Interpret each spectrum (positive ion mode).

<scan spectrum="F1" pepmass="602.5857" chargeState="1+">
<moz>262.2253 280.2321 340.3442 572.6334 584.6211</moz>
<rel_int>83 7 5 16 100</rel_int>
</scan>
Best ion formula, uncertain: C40H76NO2+. This scan alone may not settle the call. Some main peaks are unassigned, so the spectrum may be mixed. Retention time: 3668 s.

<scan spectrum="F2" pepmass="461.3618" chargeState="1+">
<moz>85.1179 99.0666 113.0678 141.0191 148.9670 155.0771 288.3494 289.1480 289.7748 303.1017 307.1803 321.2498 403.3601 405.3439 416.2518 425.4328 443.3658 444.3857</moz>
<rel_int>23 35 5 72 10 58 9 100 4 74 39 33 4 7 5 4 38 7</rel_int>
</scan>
The ion is C29H49O4+. This scan alone may not settle the call. Some main peaks are unassigned, so the spectrum may be mixed. Retention time: 3684 s.

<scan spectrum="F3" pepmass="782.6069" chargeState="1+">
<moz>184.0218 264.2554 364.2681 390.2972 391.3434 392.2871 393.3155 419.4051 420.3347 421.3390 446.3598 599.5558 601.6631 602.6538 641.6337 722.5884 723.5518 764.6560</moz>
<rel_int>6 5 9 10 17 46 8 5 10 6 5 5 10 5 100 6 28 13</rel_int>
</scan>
Best ion formula, uncertain: C45H85NO7P+. This scan alone may not settle the call. Retention time: 3695 s.

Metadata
Organism: Mus musculus
Instrument: LTQ Orbitrap Velos
Run details: method: lipidomics LC-MS/MS positive mode, LTQ Orbitrap Velos; time: 1 days; treatment: mock infection (PBS); material: lung
Dataset: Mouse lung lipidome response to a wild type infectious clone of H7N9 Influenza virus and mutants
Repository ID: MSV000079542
